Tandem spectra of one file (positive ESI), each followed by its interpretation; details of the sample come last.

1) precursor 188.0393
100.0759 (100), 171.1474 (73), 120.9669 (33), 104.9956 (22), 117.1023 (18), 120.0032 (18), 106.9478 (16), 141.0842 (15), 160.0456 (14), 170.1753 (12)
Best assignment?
Precursor loses CO to 160.0456. Low-mass fragments fit 100.0759 C5H10NO+. Elutes at 0.3 min.

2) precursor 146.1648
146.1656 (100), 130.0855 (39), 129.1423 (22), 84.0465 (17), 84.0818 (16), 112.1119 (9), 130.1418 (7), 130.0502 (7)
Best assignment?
Tentative composition C7H20N3+. A better scan would help confirm this. Elutes at 0.3 min.

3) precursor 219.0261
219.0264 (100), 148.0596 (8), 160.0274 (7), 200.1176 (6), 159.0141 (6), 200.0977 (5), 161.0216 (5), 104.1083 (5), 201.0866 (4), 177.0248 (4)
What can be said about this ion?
Likely inorganic or metal-containing ion. A better scan would help confirm this. Confidence 0.76. Elutes at 0.3 min.

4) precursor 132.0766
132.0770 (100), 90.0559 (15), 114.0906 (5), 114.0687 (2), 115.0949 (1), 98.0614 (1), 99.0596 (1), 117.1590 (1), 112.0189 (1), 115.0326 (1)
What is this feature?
The ion is C4H10N3O2+. A better scan would help confirm this. Elutes at 0.3 min.

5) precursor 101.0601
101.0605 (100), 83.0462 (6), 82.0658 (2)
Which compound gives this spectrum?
The ion is C5H9O2+. A better scan would help confirm this. Elutes at 0.3 min.

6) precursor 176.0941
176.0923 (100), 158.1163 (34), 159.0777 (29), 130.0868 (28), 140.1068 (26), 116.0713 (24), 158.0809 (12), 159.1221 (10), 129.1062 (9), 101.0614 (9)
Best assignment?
Precursor loses C2H5NO2 to 101.0614. Low-mass fragments fit 130.0868 C6H12NO2+, 116.0713 C5H10NO2+. Elutes at 0.3 min.

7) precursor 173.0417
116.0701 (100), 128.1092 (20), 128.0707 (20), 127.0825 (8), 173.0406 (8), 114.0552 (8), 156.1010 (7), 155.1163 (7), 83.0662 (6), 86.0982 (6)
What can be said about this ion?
Unassigned. Elutes at 0.3 min.

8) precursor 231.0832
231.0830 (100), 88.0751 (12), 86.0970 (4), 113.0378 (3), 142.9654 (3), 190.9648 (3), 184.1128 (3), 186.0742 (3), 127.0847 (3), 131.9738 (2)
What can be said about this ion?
Low-mass fragments fit 113.0378 C9H5+, 88.0751 C4H10NO+. Elutes at 0.4 min.

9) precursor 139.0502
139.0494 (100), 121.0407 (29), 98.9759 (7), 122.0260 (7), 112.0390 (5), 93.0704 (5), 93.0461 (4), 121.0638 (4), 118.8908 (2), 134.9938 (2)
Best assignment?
Ion C6H7N2O2+, likely [M+H]+ of C6H6N2O2; structure open. Elutes at 0.4 min.

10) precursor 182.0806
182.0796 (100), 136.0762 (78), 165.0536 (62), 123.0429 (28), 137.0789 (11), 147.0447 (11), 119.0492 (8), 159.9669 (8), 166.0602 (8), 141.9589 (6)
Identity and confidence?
Best structure, with high confidence: Tyrosine, NC(Cc1ccc(O)cc1)C(=O)O (C9H11NO3, [M+H]+). Class: Carboxylic acids and derivatives. A better scan would help confirm this. Confidence 0.91. Elutes at 0.4 min.
Candidates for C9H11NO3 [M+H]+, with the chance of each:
Tyrosine, NC(Cc1ccc(O)cc1)C(=O)O: 0.91
none of these: 0.09
Peak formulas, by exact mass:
119.0492 C8H7O+ (CH5NO2 lost)
136.0762 C8H10NO+ tyrosine immonium
147.0447 C9H7O2+ (H2O + NH3 lost)
165.0536 C9H9O3+ (NH3 lost)
182.0796 precursor

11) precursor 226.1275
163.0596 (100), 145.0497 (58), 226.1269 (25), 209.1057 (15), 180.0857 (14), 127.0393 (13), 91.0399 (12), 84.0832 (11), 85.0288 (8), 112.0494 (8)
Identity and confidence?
The ion is C8H20NO6+. A better scan would help confirm this. Confidence 0.93. Elutes at 0.5 min.
Candidates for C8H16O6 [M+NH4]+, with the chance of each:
Eleutheroside C, CCOC1OC(CO)C(O)C(O)C1O: 0.30
Ethyl alpha-fructofuranoside, CCOC1(CO)OC(CO)C(O)C1O: 0.05
none of these: 0.65
Peak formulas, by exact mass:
85.0288 C4H5O2+
127.0393 C6H7O3+ (C2H13NO3 lost)
145.0497 C6H9O4+ (C2H11NO2 lost)
163.0596 C6H11O5+ (C2H9NO lost)
180.0857 C6H14NO5+ (C2H6O lost)
226.1269 precursor

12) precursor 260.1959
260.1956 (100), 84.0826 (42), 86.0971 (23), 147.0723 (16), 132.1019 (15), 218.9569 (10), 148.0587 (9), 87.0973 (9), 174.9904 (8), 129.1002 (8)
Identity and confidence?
Tentative composition C12H26N3O3+. Elutes at 0.5 min.

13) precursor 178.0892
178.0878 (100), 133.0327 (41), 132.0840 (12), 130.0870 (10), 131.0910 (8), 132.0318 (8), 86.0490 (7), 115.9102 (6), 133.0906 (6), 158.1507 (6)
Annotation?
Precursor loses C2H7N to 133.0327, CH2O2 to 132.0840, CH4S to 130.0870. Low-mass fragments fit 130.0870 C6H12NO2+. Elutes at 0.6 min.

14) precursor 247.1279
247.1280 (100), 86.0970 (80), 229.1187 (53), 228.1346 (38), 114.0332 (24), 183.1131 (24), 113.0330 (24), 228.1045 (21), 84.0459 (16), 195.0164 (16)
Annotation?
Tentative composition C10H19N2O5+. Elutes at 0.6 min.

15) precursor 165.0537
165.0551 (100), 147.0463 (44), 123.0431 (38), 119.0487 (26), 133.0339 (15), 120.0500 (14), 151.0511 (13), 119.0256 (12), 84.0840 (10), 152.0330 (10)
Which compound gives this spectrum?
The ion is C9H9O3+. Elutes at 0.6 min.

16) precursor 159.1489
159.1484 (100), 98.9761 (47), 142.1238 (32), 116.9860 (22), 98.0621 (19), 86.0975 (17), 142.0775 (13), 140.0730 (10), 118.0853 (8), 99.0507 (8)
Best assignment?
Ion C8H19N2O+, likely [M+H]+ of C8H18N2O; structure open. Elutes at 0.6 min.

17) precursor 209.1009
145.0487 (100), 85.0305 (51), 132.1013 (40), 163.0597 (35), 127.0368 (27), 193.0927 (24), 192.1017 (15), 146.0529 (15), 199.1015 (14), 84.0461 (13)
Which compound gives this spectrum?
Ion C8H17O6+, likely [M+H]+ of C8H16O6; structure open. Some main peaks are unassigned, so the spectrum may be mixed. Elutes at 0.6 min.

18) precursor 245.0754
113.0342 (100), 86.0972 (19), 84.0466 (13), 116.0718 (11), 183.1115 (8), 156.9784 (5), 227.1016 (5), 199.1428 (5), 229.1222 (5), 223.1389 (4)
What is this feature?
Tentative composition C9H13N2O6+. Confidence 0.68. Elutes at 0.6 min.
Peak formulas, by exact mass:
113.0342 C4H5N2O2+

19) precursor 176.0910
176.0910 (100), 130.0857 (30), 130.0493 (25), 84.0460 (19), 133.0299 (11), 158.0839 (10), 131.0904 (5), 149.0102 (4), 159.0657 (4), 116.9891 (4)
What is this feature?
Ion C7H14NO4+, likely [M+H]+ of C7H13NO4; structure open. Confidence 0.86. Elutes at 0.6 min.
Candidates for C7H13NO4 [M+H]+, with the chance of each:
Poly(gamma-ethyl L-glutamate), CCOC(=O)CCC(N)C(=O)O: 0.38
none of these: 0.62
Peak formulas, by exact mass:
130.0493 C5H8NO3+ (C2H6O lost)
130.0857 C6H12NO2+ (CH2O2 lost)
159.0657 C7H11O4+ (NH3 lost)
176.0910 precursor

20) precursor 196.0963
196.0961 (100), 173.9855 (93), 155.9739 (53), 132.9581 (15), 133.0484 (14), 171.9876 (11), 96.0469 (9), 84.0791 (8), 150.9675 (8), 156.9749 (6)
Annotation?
Tentative composition C10H14NO3+. A better scan would help confirm this. Some main peaks are unassigned, so the spectrum may be mixed. Elutes at 0.6 min.

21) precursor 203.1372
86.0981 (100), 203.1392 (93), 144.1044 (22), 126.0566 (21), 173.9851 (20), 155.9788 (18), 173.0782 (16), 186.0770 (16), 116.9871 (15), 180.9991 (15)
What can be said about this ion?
The ion is C9H19N2O3+. A better scan would help confirm this. Some main peaks are unassigned, so the spectrum may be mixed. Elutes at 0.7 min.

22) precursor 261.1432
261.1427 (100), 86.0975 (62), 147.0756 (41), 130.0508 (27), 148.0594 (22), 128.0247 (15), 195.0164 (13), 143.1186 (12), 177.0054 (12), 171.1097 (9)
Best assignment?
Ion C11H21N2O5+, likely [M+H]+ of C11H20N2O5; structure open. Confidence 0.81. Elutes at 0.7 min.
Peak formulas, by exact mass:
130.0508 C5H8NO3+
143.1186 C7H15N2O+
147.0756 C5H11N2O3+
148.0594 C5H10NO4+
261.1427 precursor

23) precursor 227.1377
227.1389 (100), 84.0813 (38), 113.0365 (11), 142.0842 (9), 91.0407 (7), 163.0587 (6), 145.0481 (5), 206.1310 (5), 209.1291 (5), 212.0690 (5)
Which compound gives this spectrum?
Tentative composition C11H19N2O3+. Elutes at 0.7 min.

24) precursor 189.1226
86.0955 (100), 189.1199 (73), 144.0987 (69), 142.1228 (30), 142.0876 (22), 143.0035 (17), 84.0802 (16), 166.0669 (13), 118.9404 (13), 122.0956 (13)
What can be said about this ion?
Low-mass fragments fit 142.1228 C8H16NO+, 122.0956 C8H12N+, 86.0955 C5H12N+, 84.0802 C5H10N+. Often a marker: 86.0955 (leucine or isoleucine immonium), 84.0802 (lysine or pipecolate immonium); isomers are possible. Elutes at 0.7 min.

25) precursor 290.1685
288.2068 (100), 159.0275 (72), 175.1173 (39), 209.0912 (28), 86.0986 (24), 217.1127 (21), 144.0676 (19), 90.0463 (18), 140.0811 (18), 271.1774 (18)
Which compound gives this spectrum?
Tentative composition C12H24N3O5+. A better scan would help confirm this. Some main peaks are unassigned, so the spectrum may be mixed. Elutes at 0.7 min.

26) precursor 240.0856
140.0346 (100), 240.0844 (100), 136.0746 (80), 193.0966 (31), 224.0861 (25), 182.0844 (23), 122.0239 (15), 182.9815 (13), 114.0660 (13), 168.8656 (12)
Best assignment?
Low-mass fragments fit 140.0346 C6H6NO3+. Elutes at 0.8 min.

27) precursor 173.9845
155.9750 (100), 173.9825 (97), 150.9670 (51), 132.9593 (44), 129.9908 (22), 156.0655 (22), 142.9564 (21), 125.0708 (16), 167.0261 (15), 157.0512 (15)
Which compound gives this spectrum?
Precursor loses H2O to 155.9750. Elutes at 0.9 min.

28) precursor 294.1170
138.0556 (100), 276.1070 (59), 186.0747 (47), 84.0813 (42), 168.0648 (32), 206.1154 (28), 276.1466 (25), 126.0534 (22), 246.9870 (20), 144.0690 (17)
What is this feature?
Tentatively N-Acetylmuramic Acid, CC(=O)NC1C(O)OC(CO)C(O)C1OC(C)C(=O)O (C11H19NO8, [M+H]+). Confidence 0.58. Elutes at 0.9 min.
Candidates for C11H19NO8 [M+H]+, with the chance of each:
N-Acetylmuramic Acid, CC(=O)NC1C(O)OC(CO)C(O)C1OC(C)C(=O)O: 0.58
CC(=O)NC1C(O)OC(COC(=O)C(C)O)C(O)C1O: 0.08
CC(=O)NC1C(O)OC(CO)C(O)C1OCCC(=O)O: 0.06
CC(=O)NC1C(O)OC(CO)C(O)C1OC(=O)C(C)O: 0.05
2-Acetamido-4-O-(1-carboxyethyl)-2-deoxyglucose, CC(=O)NC1C(O)OC(CO)C(OC(C)C(=O)O)C1O: 0.04
none of these: 0.19
Peak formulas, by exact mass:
84.0813 C5H10N+
138.0556 C7H8NO2+
168.0648 C8H10NO3+
276.1070 C11H18NO7+ (H2O lost)

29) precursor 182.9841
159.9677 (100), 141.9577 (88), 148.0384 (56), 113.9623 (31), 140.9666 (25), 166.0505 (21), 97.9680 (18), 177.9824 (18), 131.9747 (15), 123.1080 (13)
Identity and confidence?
Likely inorganic or metal-containing ion. A better scan would help confirm this. Confidence 0.75. Elutes at 0.9 min.

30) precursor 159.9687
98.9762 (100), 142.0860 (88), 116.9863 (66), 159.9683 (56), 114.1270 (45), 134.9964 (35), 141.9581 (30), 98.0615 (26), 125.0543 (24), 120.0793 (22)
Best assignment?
Tentative composition C4H2NO4S+. A better scan would help confirm this. Elutes at 0.9 min.

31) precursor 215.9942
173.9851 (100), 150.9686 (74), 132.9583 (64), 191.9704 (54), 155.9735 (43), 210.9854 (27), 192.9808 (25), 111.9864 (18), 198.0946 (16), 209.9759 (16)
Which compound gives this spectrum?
Likely inorganic or metal-containing ion. A better scan would help confirm this. Confidence 0.78. Elutes at 0.9 min.

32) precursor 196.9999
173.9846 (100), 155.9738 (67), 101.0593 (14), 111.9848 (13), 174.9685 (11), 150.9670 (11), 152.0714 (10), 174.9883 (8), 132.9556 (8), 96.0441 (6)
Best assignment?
Likely inorganic or metal-containing ion. Confidence 0.80. Elutes at 1.0 min.

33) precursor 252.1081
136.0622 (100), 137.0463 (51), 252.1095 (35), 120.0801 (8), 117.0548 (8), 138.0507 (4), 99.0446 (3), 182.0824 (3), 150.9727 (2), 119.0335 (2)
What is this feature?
Tentatively Deoxyadenosine, Nc1ncnc2c1ncn2C1CC(O)C(CO)O1 (C10H13N5O3, [M+H]+). Confidence 0.58. Elutes at 1.0 min.
Candidates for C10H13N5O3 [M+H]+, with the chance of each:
Deoxyadenosine, Nc1ncnc2c1ncn2C1CC(O)C(CO)O1: 0.58
5'-deoxyadenosine, CC1OC(n2cnc3c(N)ncnc32)C(O)C1O: 0.04
cordycepin, Nc1ncnc2c1ncn2C1OC(CO)CC1O: 0.04
none of these: 0.34
Peak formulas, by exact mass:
117.0548 C5H9O3+
120.0801 C8H10N+
136.0622 C5H6N5+
137.0463 C5H5N4O+
252.1095 precursor

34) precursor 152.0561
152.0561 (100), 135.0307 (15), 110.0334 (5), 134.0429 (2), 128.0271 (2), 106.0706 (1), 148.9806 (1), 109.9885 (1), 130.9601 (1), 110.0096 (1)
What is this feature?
The ion is C5H6N5O+. A better scan would help confirm this. Confidence 0.97. Elutes at 1.0 min.
Peak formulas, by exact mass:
135.0307 C5H3N4O+ (NH3 lost)
152.0561 precursor

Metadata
Organism or sample type: Mus musculus
Acquired on: maXis
Study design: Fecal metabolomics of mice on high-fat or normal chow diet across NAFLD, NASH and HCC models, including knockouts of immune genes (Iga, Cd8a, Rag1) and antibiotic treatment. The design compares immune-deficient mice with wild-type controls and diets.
This injection: genotype: wild type; antibiotics: none; extract: ethanol-water (9:1); strain: C57Bl/6; treatment: normal chow diet; method: reverse phase C18, ESI positive, maXis Impact HD; material: feces; time: 6 months
Project: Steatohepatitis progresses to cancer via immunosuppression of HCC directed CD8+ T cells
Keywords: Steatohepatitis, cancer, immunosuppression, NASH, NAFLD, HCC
